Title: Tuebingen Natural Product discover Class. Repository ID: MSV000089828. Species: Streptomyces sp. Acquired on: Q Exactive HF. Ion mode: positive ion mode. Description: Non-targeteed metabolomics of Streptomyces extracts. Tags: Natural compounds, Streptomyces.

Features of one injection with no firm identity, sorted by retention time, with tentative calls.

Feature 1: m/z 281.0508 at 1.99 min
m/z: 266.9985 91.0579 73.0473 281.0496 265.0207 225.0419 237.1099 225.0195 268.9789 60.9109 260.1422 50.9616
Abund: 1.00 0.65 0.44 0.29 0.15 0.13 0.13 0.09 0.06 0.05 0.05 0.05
Likely siloxane background ion.

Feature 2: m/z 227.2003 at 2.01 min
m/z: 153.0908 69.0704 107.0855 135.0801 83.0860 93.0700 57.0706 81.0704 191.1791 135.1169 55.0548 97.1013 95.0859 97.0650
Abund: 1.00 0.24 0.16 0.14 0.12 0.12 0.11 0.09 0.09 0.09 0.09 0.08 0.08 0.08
Likely formula C14H26O2 ([M+H]+, ion C14H27O2+). Much of the strong signal is not assigned to this ion.

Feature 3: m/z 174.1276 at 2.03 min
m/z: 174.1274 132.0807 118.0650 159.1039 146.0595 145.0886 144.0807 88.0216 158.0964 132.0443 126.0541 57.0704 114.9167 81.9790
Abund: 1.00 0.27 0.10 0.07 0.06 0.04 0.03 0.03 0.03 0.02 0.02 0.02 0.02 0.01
Likely 2,2,4-Trimethyl-1,2-dihydroquinoline, CC1=CC(C)(C)Nc2ccccc21 (C12H15N, [M+H]+).
Chance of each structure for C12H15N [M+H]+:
2,2,4-Trimethyl-1,2-dihydroquinoline, CC1=CC(C)(C)Nc2ccccc21: 0.70
something else: 0.30
Fragment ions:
174.1274: C12H16N+ (precursor)
159.1039: C11H13N+•
158.0964: C11H12N+ (CH4 lost)
145.0886: C10H11N+•
144.0807: C10H10N+ (C2H6 lost)
132.0807: C9H10N+ (C3H6 lost)
118.0650: C8H8N+ (C4H8 lost)
57.0704: C4H9+

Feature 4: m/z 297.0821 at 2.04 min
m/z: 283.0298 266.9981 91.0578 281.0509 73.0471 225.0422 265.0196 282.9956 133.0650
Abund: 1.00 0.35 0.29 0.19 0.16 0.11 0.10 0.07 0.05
Probably not a sample metabolite as such: iron adduct ion, FeC10H25O4S+.

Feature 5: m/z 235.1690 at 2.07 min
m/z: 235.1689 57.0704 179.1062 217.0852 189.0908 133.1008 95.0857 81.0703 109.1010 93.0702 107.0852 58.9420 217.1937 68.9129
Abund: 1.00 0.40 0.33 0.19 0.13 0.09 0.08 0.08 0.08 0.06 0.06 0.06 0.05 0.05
Likely formula C15H22O2 ([M+H]+, ion C15H23O2+).
Chance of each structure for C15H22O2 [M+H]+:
3,5-Ditert-butyl-4-hydroxybenzaldehyde, CC(C)(C)c1cc(C=O)cc(C(C)(C)C)c1O: 0.35
3,5-Di-tert-butylsalicylaldehyde, CC(C)(C)c1cc(C=O)c(O)c(C(C)(C)C)c1: 0.19
3,5-Di-tert-butylbenzoic acid, CC(C)(C)c1cc(C(=O)O)cc(C(C)(C)C)c1: 0.04
something else: 0.42
Fragment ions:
235.1689: C15H23O2+ (precursor)
179.1062: C11H15O2+ (C4H8 lost)
133.1008: C10H13+
109.1010: C8H13+
107.0852: C8H11+
95.0857: C7H11+
93.0702: C7H9+
81.0703: C6H9+
57.0704: C4H9+

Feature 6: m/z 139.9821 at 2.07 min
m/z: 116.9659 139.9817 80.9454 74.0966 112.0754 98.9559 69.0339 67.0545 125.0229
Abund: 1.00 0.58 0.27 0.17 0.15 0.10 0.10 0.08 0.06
Not annotated.

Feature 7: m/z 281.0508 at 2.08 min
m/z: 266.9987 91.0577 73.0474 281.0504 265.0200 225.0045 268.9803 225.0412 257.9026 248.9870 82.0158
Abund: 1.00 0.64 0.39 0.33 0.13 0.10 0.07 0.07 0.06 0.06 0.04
Likely siloxane background ion.

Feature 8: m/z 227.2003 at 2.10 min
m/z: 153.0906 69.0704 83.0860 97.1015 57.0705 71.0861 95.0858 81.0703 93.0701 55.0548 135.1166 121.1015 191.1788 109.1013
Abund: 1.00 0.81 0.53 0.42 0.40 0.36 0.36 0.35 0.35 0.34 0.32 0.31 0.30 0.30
Losses from the precursor: 2 H2O to 191.1788. By mass alone: 109.1013 C8H13+, 97.1015 C7H13+, 95.0858 C7H11+, 83.0860 C6H11+, 81.0703 C6H9+, 71.0861 C5H11+, 69.0704 C5H9+, 55.0548 C4H7+.

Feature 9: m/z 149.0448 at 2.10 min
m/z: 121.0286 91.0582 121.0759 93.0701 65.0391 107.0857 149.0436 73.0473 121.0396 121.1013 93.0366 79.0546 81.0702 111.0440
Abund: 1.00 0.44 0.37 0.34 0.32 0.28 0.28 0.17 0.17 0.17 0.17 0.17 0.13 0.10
By mass alone: 121.0396 C6H5N2O+, 111.0440 C6H7O2+, 79.0546 C6H7+.

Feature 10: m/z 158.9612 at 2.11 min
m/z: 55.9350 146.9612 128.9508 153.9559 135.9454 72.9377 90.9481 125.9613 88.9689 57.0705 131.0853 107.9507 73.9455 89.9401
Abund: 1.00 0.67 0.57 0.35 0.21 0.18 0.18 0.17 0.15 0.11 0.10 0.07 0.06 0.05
Likely inorganic or metal-containing ion.

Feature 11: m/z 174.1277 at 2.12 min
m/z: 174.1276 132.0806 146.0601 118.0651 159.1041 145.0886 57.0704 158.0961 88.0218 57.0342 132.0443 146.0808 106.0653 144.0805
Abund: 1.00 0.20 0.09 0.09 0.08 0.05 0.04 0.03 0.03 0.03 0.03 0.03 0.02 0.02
Likely 2,2,4-Trimethyl-1,2-dihydroquinoline, CC1=CC(C)(C)Nc2ccccc21 (C12H15N, [M+H]+).
Chance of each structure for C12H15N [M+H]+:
2,2,4-Trimethyl-1,2-dihydroquinoline, CC1=CC(C)(C)Nc2ccccc21: 0.76
something else: 0.24
Fragment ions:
174.1276: C12H16N+ (precursor)
159.1041: C11H13N+•
158.0961: C11H12N+ (CH4 lost)
145.0886: C10H11N+•
144.0805: C10H10N+ (C2H6 lost)
132.0806: C9H10N+ (C3H6 lost)
118.0651: C8H8N+ (C4H8 lost)
106.0653: C7H8N+ (C5H8 lost)
57.0704: C4H9+

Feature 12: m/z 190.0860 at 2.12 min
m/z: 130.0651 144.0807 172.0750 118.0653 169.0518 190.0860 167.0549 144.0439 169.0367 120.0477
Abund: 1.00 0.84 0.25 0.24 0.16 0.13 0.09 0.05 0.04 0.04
Likely formula C11H11NO2 ([M+H]+, ion C11H12NO2+). Likely class: Indoles and derivatives.
Chance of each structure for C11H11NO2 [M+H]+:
2-hydroxy-3-(1H-indol-3-yl)propanal, O=CC(O)Cc1c[nH]c2ccccc12: 0.25
2-hydroxy-3-(1H-indol-2-yl)propanal, O=CC(O)Cc1cc2ccccc2[nH]1: 0.05
something else: 0.70
Fragment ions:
190.0860: C11H12NO2+ (precursor)
144.0807: C10H10N+ (CH2O2 lost)
144.0439: C9H6NO+ (C2H6O lost)
130.0651: C9H8N+ (C2H4O2 lost)
118.0653: C8H8N+ (C3H4O2 lost)

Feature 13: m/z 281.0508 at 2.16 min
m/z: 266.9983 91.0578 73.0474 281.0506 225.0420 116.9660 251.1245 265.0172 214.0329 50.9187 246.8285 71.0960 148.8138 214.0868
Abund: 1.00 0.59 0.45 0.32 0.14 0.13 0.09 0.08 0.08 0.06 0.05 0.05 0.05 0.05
Likely siloxane background ion.

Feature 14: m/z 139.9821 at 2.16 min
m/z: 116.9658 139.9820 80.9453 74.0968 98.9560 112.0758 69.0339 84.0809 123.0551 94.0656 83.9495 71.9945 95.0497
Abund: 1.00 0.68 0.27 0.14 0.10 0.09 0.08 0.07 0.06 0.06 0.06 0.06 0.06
No confident match or formula.

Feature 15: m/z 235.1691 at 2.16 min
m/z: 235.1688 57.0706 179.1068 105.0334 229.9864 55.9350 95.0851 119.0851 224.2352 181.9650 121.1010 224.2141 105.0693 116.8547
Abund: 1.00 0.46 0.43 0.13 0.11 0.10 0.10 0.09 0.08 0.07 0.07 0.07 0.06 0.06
Likely formula C15H22O2 ([M+H]+, ion C15H23O2+).
Chance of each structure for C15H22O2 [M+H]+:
3,5-Ditert-butyl-4-hydroxybenzaldehyde, CC(C)(C)c1cc(C=O)cc(C(C)(C)C)c1O: 0.09
3,5-Di-tert-butylsalicylaldehyde, CC(C)(C)c1cc(C=O)c(O)c(C(C)(C)C)c1: 0.04
something else: 0.87
Fragment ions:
235.1688: C15H23O2+ (precursor)
179.1068: C11H15O2+ (C4H8 lost)
121.1010: C9H13+
119.0851: C9H11+
105.0693: C8H9+
105.0334: C7H5O+
95.0851: C7H11+
57.0706: C4H9+

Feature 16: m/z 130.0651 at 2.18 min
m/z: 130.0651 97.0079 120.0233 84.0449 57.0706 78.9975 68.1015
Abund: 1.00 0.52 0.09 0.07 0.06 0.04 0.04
Composition C9H8N+; not identified further.

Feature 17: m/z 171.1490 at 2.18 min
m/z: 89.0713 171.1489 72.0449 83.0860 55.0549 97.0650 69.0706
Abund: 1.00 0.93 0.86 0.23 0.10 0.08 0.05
Likely formula C9H18N2O ([M+H]+, ion C9H19N2O+).
Chance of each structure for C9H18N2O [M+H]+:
3-Cyclohexyl-1,1-dimethylurea, CN(C)C(=O)NC1CCCCC1: 0.28
something else: 0.72
Fragment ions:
171.1489: C9H19N2O+ (precursor)
97.0650: C6H9O+ (C3H10N2 lost)
89.0713: C3H9N2O+ (C6H10 lost)
83.0860: C6H11+ (C3H8N2O lost)
72.0449: C3H6NO+ (C6H13N lost)
69.0706: C5H9+
55.0549: C4H7+

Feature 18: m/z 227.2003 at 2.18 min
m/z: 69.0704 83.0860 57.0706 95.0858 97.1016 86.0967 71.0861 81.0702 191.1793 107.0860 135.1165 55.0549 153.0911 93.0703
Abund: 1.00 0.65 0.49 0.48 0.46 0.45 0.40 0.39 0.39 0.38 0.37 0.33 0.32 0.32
Losses from the precursor: 2 H2O to 191.1793. By mass alone: 97.1016 C7H13+, 95.0858 C7H11+, 83.0860 C6H11+, 81.0702 C6H9+, 71.0861 C5H11+, 69.0704 C5H9+.

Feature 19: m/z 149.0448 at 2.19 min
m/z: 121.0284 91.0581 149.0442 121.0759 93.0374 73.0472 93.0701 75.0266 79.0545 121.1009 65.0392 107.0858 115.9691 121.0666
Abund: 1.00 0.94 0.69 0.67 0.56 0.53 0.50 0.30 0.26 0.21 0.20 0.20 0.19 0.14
By mass alone: 79.0545 C6H7+.

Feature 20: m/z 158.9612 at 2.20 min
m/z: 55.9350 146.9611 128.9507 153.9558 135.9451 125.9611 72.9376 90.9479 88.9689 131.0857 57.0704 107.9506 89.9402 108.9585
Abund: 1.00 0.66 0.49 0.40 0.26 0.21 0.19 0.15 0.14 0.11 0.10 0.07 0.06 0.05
Likely inorganic or metal-containing ion.

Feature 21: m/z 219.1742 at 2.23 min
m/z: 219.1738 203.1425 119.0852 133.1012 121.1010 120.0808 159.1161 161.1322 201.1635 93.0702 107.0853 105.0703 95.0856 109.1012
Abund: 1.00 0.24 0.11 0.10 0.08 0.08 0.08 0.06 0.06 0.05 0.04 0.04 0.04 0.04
Losses from the precursor: H2O to 201.1635. By mass alone: 133.1012 C10H13+, 121.1010 C9H13+, 109.1012 C8H13+, 107.0853 C8H11+, 105.0703 C8H9+, 95.0856 C7H11+, 93.0702 C7H9+.

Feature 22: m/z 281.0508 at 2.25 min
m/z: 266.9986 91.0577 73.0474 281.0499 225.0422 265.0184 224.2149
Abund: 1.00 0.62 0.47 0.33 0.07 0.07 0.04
Likely siloxane background ion.

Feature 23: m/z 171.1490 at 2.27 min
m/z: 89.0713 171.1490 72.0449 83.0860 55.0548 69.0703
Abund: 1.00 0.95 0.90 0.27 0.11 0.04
Likely formula C9H18N2O ([M+H]+, ion C9H19N2O+).
Chance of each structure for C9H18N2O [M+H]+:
3-Cyclohexyl-1,1-dimethylurea, CN(C)C(=O)NC1CCCCC1: 0.28
something else: 0.72
Fragment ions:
171.1490: C9H19N2O+ (precursor)
89.0713: C3H9N2O+ (C6H10 lost)
83.0860: C6H11+ (C3H8N2O lost)
72.0449: C3H6NO+ (C6H13N lost)
69.0703: C5H9+
55.0548: C4H7+

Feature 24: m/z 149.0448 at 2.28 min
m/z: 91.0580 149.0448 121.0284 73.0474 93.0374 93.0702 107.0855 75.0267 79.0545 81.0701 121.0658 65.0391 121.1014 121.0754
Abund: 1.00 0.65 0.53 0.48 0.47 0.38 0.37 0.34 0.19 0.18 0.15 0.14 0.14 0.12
By mass alone: 79.0545 C6H7+.

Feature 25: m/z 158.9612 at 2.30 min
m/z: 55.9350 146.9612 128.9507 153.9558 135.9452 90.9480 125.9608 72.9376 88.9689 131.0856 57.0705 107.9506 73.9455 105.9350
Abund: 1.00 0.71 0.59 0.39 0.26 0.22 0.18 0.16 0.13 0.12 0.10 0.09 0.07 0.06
Likely inorganic or metal-containing ion.

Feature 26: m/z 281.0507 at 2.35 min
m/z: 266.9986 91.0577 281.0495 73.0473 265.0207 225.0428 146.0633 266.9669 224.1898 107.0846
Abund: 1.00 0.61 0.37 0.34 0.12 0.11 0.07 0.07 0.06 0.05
Likely siloxane background ion.

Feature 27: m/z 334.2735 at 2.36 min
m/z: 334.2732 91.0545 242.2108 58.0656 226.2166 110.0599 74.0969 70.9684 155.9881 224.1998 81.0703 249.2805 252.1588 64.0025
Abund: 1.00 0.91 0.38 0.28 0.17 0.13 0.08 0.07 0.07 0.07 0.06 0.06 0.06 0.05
Likely formula C21H36NO2 ([M]+, ion C21H36NO2+).
Chance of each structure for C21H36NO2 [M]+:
C[N+](C)(CCCCCCCCCCCC(=O)O)Cc1ccccc1 (in silico): 0.22
something else: 0.78
Fragment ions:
334.2732: C21H36NO2+ (precursor)
226.2166: C14H28NO+
110.0599: C6H8NO+
91.0545: C7H7+
81.0703: C6H9+
74.0969: C4H12N+
58.0656: C3H8N+

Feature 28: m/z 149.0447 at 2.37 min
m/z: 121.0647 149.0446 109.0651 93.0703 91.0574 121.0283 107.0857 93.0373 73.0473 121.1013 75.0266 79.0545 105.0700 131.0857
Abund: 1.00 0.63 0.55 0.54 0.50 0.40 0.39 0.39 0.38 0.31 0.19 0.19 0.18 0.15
By mass alone: 79.0545 C6H7+.

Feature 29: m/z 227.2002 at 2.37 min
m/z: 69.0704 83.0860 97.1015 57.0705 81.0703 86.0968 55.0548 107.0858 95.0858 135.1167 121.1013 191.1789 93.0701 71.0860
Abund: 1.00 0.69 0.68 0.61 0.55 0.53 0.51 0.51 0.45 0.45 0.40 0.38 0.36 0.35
Losses from the precursor: 2 H2O to 191.1789. By mass alone: 97.1015 C7H13+, 95.0858 C7H11+, 83.0860 C6H11+, 81.0703 C6H9+, 71.0860 C5H11+, 69.0704 C5H9+.
